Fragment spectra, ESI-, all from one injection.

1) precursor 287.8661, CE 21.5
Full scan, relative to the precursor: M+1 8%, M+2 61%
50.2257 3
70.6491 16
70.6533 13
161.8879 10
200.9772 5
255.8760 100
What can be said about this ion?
Reads as inorganic or metal-containing ion. This scan alone may not settle the call. RT = 1587 s

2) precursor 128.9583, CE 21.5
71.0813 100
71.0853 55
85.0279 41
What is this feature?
Reads as inorganic or metal-containing ion. This scan alone may not settle the call. The spectrum may be mixed. RT = 1587 s

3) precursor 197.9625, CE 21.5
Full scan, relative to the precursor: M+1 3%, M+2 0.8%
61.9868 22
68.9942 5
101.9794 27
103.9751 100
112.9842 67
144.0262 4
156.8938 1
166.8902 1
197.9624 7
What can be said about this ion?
Reads as inorganic or metal-containing ion. RT = 1587 s

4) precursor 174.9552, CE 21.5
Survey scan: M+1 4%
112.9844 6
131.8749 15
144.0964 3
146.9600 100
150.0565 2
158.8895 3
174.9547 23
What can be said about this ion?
Reads as inorganic or metal-containing ion. RT = 1587 s

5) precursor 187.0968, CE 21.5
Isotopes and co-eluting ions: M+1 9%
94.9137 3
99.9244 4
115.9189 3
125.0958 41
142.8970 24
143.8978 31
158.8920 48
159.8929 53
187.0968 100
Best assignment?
Reads as inorganic or metal-containing ion. This scan alone may not settle the call. RT = 1588 s

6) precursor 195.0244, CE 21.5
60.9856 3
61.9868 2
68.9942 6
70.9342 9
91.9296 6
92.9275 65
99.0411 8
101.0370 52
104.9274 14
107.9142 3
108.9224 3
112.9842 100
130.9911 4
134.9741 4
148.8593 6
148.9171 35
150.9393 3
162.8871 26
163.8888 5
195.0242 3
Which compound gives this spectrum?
Reads as inorganic or metal-containing ion. The spectrum may be mixed. RT = 1588 s

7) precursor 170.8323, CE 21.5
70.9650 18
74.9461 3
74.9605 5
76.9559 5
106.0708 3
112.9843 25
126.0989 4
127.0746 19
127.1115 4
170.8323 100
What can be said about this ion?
Reads as inorganic or metal-containing ion. The spectrum may be mixed. RT = 1588 s

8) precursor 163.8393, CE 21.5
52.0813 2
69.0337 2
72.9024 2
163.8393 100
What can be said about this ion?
Reads as inorganic or metal-containing ion. This scan alone may not settle the call. RT = 1588 s

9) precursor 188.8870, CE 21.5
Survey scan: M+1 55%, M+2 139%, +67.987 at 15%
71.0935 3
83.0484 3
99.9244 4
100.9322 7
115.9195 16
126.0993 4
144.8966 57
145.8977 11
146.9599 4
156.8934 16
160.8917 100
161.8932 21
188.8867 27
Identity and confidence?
Reads as inorganic or metal-containing ion. RT = 1588 s

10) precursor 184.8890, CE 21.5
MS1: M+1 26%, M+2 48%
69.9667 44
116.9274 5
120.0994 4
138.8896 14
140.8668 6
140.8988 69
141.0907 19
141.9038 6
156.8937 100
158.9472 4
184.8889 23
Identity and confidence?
Precursor loses CO to 156.8937, CO2 to 140.8988. RT = 1588 s

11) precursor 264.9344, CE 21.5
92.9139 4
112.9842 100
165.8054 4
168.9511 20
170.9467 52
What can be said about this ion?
Reads as inorganic or metal-containing ion. RT = 1588 s

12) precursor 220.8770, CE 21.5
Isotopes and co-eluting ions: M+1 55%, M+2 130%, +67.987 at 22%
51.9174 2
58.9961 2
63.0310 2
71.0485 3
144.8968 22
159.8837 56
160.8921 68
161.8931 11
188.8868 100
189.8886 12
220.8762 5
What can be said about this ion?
Reads as inorganic or metal-containing ion. RT = 1589 s

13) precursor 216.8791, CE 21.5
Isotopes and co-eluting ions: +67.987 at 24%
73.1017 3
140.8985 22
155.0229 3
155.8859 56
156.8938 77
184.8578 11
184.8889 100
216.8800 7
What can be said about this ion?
Reads as inorganic or metal-containing ion. RT = 1589 s

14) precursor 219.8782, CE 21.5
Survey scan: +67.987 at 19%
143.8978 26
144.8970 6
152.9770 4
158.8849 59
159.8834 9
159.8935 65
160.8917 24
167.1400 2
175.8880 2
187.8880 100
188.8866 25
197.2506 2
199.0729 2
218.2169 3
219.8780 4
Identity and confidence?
Reads as inorganic or metal-containing ion. RT = 1589 s

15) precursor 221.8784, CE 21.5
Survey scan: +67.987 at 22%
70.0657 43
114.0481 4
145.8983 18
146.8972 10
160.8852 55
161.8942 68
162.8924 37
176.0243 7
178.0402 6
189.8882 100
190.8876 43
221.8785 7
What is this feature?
Reads as inorganic or metal-containing ion. RT = 1589 s

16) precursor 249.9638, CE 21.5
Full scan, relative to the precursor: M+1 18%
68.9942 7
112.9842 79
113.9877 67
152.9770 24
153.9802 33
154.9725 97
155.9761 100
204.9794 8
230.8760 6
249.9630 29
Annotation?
Reads as inorganic or metal-containing ion. RT = 1589 s

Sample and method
Source: Solanum lycopersicum
Acquired on: Thermo Q Exactive Plus Orbitrap
Study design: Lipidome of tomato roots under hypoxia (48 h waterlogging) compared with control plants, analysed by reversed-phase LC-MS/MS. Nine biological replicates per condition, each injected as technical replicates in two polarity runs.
Sample metadata: extract: isopropanol/chloroform/methanol lipid extraction; strain: Moneymaker; material: roots; method: C30 reversed phase, negative mode; treatment: hypoxia (48 h waterlogging)
Study: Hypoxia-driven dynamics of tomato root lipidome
